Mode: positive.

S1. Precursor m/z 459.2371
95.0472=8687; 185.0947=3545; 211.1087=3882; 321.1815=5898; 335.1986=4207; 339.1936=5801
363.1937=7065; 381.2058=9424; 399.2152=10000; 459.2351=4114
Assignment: Best ion formula, uncertain: C26H35O7+. Confidence 0.88. It comes off at 4.5 min.
Annotated peaks: m/z 95.0472 C6H7O+; m/z 185.0947 C13H13O+; m/z 211.1087 C15H15O+; m/z 321.1815 C22H25O2+; m/z 335.1986 C23H27O2+; m/z 339.1936 C22H27O3+; m/z 363.1937 C24H27O3+ (loss of C2H8O4); m/z 399.2152 C24H31O5+ (loss of C2H4O2); m/z 459.2351 precursor

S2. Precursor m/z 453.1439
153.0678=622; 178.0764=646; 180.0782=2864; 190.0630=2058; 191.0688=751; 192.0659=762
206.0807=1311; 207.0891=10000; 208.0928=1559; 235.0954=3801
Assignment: Likely formula C22H21ClN6O3 ([M+H]+, ion C22H22ClN6O3+). A better scan would help confirm this. Confidence 0.85. It comes off at 4.5 min.
Annotated peaks: m/z 153.0678 C12H9+; m/z 180.0782 C13H10N+; m/z 190.0630 C14H8N+; m/z 207.0891 C14H11N2+

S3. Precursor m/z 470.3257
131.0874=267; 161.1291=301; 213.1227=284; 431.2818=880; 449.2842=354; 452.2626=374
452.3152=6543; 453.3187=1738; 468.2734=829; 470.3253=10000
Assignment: Best ion formula, uncertain: C29H44NO4+. A better scan would help confirm this. It comes off at 5.1 min.

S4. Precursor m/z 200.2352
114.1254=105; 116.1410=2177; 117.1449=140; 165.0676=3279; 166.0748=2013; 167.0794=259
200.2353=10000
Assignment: The ion is C13H30N+. A better scan would help confirm this. It comes off at 4.6 min.

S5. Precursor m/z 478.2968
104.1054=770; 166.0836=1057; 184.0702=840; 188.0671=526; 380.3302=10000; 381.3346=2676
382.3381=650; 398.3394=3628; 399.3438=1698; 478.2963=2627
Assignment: Best ion formula, uncertain: C27H44NO4S+. It comes off at 4.4 min.

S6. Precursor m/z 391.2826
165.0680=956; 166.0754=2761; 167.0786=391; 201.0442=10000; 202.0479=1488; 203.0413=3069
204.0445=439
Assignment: The ion is C24H39O4+. A better scan would help confirm this. Much of the strong signal is not assigned to this ion. It comes off at 4.5 min.

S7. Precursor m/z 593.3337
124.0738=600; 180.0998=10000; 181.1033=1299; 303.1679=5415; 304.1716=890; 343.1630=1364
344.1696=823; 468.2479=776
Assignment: [M+H]+ of C33H44N4O6; best candidate, uncertain: Urobilinogen, CCC1=C(C)C(Cc2[nH]c(Cc3[nH]c(CC4NC(=O)C(C)=C4CC)c(C)c3CCC(=O)O)c(CCC(=O)O)c2C)NC1=O. Class: Tetrapyrroles and derivatives. Confidence 0.65. It comes off at 5.3 min.
Candidates for C33H44N4O6 [M+H]+, with the chance of each: Urobilinogen, CCC1=C(C)C(Cc2[nH]c(Cc3[nH]c(CC4NC(=O)C(C)=C4CC)c(C)c3CCC(=O)O)c(CCC(=O)O)c2C)NC1=O: 65%; CCC1=C(C)C(Cc2[nH]c(Cc3[nH]c(CC4NC(=O)C(CC)=C4C)c(C)c3CCC(=O)O)c(CCC(=O)O)c2C)NC1=O: 6%; not listed: 29%
Annotated peaks: m/z 124.0738 C7H10NO+; m/z 180.0998 C10H14NO2+; m/z 303.1679 C17H23N2O3+; m/z 468.2479 C31H34NO3+

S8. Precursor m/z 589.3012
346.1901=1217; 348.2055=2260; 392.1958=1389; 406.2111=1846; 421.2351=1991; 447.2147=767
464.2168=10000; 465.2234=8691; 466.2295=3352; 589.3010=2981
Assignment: Likely formula C33H40N4O6 ([M+H]+, ion C33H41N4O6+). Class: Tetrapyrroles and derivatives. Confidence 0.87. It comes off at 4.6 min.
Candidates for C33H40N4O6 [M+H]+, with the chance of each: CC=C1C(=CC2=NC(=Cc3[nH]c(CC4NC(=O)C(CC)=C4C)c(C)c3CCC(=O)O)C(CCC(=O)O)=C2C)NC(=O)C1C (in silico): 13%; not listed: 87%
Annotated peaks: m/z 346.1901 C22H24N3O+; m/z 348.2055 C22H26N3O+; m/z 392.1958 C28H26NO+; m/z 464.2168 C31H30NO3+; m/z 465.2234 C28H33O6+; m/z 589.3010 precursor

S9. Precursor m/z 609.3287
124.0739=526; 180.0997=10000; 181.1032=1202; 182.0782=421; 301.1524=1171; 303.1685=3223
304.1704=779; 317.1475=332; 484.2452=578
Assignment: Likely formula C33H44N4O7 ([M+H]+, ion C33H45N4O7+). Confidence 0.87. It comes off at 4.4 min.
Candidates for C33H44N4O7 [M+H]+, with the chance of each: CCC1=C(C)C(Cc2[nH]c(Cc3[nH]c(CC4NC(=O)C(C)=C4CCO)c(C)c3CCC(=O)O)c(CCC(=O)O)c2C)NC1=O: 30%; CC=C1C(=O)NC(Cc2[nH]c(Cc3[nH]c(=CC4NC(=O)C(C)C4CC)c(=CO)c3CCC(=O)O)c(CCC(=O)O)c2C)C1C: 4%; CCC1C(=O)NC(Cc2[nH]c(Cc3[nH]c(C=C4NC(=O)C(C)C4CC)c(C)c3CCC(=O)O)c(CCC(=O)O)c2C)C1=CO: 4%; not listed: 62%
Annotated peaks: m/z 124.0739 C7H10NO+; m/z 180.0997 C10H14NO2+; m/z 182.0782 C9H12NO3+; m/z 301.1524 C17H21N2O3+; m/z 484.2452 C31H34NO4+

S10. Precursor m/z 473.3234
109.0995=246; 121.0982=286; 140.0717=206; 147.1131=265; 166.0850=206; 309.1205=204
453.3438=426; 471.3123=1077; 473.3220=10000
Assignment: Best ion formula, uncertain: C27H46NaO5+. This ion alone may not settle the call. It comes off at 5.0 min.

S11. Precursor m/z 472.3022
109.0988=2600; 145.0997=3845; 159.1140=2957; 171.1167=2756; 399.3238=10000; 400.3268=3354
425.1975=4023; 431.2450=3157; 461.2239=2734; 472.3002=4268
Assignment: The ion is C26H43NNaO5+. A better scan would help confirm this. It comes off at 5.3 min.

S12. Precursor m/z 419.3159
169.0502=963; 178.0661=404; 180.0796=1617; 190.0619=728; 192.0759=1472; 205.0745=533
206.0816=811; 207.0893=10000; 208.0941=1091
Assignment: Best ion formula, uncertain: C26H43O4+. A better scan would help confirm this. Much of the strong signal is not assigned to this ion. It comes off at 4.8 min.

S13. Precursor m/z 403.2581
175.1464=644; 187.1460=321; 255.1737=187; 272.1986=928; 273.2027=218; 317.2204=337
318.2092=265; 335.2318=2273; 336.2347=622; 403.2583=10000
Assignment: [M+H]+ of C23H34N2O4, probably Mandelicacidbenzylester, CC(C)(NC(=O)C1CCC2C3CCC4NC(=O)C=CC4(C)C3CCC12C)C(=O)O. Confidence 0.74. It comes off at 4.4 min.
Candidates for C23H34N2O4 [M+H]+, with the chance of each: Mandelicacidbenzylester, CC(C)(NC(=O)C1CCC2C3CCC4NC(=O)C=CC4(C)C3CCC12C)C(=O)O: 74%; not listed: 26%
Annotated peaks: m/z 175.1464 C13H19+; m/z 187.1460 C14H19+; m/z 272.1986 C18H26NO+; m/z 317.2204 C19H29N2O2+ (loss of C4H6O2); m/z 335.2318 C19H31N2O3+ (loss of C4H4O); m/z 403.2583 precursor

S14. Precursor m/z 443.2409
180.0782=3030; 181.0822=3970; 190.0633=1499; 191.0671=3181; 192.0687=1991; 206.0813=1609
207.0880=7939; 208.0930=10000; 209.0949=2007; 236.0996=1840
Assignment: The ion is C26H35O6+. A better scan would help confirm this. It comes off at 5.1 min.

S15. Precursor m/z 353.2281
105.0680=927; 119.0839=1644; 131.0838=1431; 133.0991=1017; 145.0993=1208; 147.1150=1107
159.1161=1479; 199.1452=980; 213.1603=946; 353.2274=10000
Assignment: Best ion formula, uncertain: C18H34NaO5+. A better scan would help confirm this. Confidence 0.74. It comes off at 4.6 min.
Annotated peaks: m/z 105.0680 C8H9+; m/z 119.0839 C9H11+; m/z 131.0838 C10H11+; m/z 133.0991 C10H13+; m/z 145.0993 C11H13+; m/z 147.1150 C11H15+; m/z 159.1161 C12H15+; m/z 199.1452 C15H19+; m/z 213.1603 C16H21+; m/z 353.2274 precursor

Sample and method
Organism or sample type: Homo sapiens
Acquired on: maXis
Preparation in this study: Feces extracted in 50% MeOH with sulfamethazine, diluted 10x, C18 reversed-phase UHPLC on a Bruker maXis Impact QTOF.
Material: feces
Extract: 50% methanol
Clinical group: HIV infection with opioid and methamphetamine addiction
Treatment: no buffer
Method: C18 RP-UHPLC, Bruker maXis Impact
Project: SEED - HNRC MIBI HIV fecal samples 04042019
